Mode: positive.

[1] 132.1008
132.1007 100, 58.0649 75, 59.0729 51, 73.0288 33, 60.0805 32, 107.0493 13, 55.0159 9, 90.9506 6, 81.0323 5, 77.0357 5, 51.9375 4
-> C6H14NO2+; most likely C6H13NO2 as [M+H]+. No structure assigned. Observed at 0.1 min.
Assigned peaks: 58.0649: C3H8N+ (loss of C3H6O2) | 60.0805: C3H10N+ (loss of C3H4O2) | 73.0288: C3H5O2+ (loss of C3H9N) | 132.1007: C6H14NO2+ (precursor)
Structure candidates for C6H13NO2 [M+H]+, most likely first: Beta-alanine betaine, C[N+](C)(C)CCC(=O)[O-]: 55% | other: 45%

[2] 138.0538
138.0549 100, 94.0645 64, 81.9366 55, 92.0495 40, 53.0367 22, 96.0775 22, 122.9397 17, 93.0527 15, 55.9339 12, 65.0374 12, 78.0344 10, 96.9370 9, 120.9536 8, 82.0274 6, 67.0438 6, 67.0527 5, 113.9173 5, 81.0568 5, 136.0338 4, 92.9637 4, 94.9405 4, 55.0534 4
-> Ion formula C7H8NO2+; adduct and structure open. Observed at 0.1 min.

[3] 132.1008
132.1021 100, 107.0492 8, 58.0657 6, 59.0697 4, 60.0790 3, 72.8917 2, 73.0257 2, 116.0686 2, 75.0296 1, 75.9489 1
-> Ion formula C6H14NO2+; adduct and structure open. A better scan would help confirm this. Observed at 0.1 min.

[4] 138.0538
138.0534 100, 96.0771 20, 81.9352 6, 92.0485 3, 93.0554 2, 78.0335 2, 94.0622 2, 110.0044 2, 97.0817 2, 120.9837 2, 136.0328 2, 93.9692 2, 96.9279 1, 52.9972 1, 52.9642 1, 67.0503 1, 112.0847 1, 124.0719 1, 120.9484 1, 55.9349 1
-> Tentative composition C7H8NO2+. Observed at 0.1 min.

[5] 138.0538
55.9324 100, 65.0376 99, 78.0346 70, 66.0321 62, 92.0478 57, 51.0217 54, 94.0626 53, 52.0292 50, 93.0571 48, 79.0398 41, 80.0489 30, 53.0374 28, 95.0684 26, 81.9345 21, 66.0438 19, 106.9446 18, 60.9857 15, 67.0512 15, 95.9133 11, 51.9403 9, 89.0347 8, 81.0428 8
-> Ion formula C7H8NO2+; adduct and structure open. Likely class: Pyridines and derivatives. Observed at 0.1 min.
Assigned peaks: 51.0217: C4H3+ (loss of C3H5NO2) | 53.0374: C4H5+ (loss of C3H3NO2) | 65.0376: C5H5+ (loss of C2H3NO2) | 66.0321: C4H4N+ (loss of C3H4O2) | 78.0346: C5H4N+ (loss of C2H4O2) | 80.0489: C5H6N+ (loss of C2H2O2) | 92.0478: C6H6N+ (loss of CH2O2)

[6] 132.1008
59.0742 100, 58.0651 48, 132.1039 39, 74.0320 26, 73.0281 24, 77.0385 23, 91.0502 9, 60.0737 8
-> C6H14NO2+; most likely C6H13NO2 as [M+H]+. No structure assigned. Observed at 0.3 min.
Assigned peaks: 58.0651: C3H8N+ (loss of C3H6O2) | 73.0281: C3H5O2+ (loss of C3H9N)
Structure candidates for C6H13NO2 [M+H]+, most likely first: Beta-alanine betaine, C[N+](C)(C)CCC(=O)[O-]: 53% | other: 47%

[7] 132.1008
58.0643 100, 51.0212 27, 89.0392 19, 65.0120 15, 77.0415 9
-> C6H14NO2+; most likely C6H13NO2 as [M+H]+. No structure assigned. Observed at 0.3 min.
Assigned peaks: 51.0212: C4H3+ (loss of C2H11NO2) | 58.0643: C3H8N+ (loss of C3H6O2)
Structure candidates, most likely first: Alanine betaine, CC(C(=O)[O-])[N+](C)(C)C as [M+H]+: 28% | (2-methoxy-2-oxoethyl)-trimethylazanium, COC(=O)C[N+](C)(C)C as [M]+: 7% | Beta-alanine betaine, C[N+](C)(C)CCC(=O)[O-] as [M+H]+: 4% | (3-hydroxy-2-oxopropyl)-trimethylazanium, C[N+](C)(C)CC(=O)CO as [M]+: 4% | other: 57%

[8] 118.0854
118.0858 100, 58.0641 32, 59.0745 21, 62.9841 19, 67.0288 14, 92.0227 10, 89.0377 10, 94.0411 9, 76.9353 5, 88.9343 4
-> Ion formula C5H12NO2+; adduct and structure open. Observed at 0.3 min.

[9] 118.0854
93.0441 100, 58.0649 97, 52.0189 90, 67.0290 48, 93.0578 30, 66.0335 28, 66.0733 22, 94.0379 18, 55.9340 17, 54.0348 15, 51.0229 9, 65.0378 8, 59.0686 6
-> Ion formula C5H12NO2+; adduct and structure open. Some main peaks are unassigned, so the spectrum may be mixed. Observed at 0.3 min.

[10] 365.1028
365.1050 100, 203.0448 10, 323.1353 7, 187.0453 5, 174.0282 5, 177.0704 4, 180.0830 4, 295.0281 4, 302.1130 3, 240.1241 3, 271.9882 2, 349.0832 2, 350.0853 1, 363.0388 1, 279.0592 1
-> Tentative composition C12H22NaO11+. A better scan would help confirm this. Observed at 0.4 min.

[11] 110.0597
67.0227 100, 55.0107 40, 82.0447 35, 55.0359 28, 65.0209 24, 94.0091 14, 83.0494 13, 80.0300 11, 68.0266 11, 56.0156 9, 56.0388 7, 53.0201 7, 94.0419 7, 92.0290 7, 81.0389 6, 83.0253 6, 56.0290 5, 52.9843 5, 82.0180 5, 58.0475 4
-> Ion formula C6H8NO+; adduct and structure open. A better scan would help confirm this. Observed at 0.4 min.

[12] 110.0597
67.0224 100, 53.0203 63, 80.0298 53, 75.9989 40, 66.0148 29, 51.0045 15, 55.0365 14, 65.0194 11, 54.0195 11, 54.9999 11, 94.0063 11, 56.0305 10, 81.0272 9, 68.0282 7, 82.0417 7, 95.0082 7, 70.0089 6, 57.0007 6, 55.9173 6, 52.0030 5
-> Tentative composition C6H8NO+. Some main peaks are unassigned, so the spectrum may be mixed. Observed at 0.4 min.

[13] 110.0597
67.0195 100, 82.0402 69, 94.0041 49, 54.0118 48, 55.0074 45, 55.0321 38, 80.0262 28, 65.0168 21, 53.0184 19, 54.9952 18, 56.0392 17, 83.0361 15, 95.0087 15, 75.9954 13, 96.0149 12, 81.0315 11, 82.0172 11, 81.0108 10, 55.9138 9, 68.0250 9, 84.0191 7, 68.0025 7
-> C6H8NO+; most likely C6H7NO as [M+H]+. No structure assigned. Observed at 0.4 min.

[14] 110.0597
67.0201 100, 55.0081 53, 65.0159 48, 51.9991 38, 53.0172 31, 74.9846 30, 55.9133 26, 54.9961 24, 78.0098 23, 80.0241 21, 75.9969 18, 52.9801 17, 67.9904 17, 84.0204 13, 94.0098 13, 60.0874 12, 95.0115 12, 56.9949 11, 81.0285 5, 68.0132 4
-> Ion formula C6H8NO+; adduct and structure open. A better scan would help confirm this. Some main peaks are unassigned, so the spectrum may be mixed. Observed at 0.4 min.

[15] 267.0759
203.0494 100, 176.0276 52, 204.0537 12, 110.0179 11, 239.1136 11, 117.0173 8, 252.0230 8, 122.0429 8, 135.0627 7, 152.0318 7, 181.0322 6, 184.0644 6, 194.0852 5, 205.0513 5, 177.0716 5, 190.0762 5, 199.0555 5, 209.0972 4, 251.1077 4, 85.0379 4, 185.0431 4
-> Tentative composition C10H16N2NaO3S+. A better scan would help confirm this. Observed at 0.4 min.

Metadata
Organism: Antarctic bacteria
Instrument: Agilent QTOF
Study: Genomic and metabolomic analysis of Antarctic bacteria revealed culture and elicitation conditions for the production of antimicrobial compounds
